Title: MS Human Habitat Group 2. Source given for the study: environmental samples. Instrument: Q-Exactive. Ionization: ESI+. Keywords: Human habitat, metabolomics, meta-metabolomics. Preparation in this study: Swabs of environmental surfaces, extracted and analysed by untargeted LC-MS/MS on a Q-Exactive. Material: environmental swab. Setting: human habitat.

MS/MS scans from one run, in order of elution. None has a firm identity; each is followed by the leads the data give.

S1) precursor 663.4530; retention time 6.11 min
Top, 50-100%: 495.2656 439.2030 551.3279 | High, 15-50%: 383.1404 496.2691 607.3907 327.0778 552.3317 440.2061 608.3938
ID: Ion formula C42H64O4P+; adduct and structure open.

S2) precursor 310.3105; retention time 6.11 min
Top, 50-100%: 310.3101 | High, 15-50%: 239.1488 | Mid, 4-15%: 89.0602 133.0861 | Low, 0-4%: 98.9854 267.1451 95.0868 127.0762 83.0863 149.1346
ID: Tentative composition C20H40NO+. The call may need more than this one scan.

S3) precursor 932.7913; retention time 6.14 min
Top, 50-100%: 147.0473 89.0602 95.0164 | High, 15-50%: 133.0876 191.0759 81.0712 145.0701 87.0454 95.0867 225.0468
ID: Tentative composition C57H106NO8+. A better scan would help confirm this.
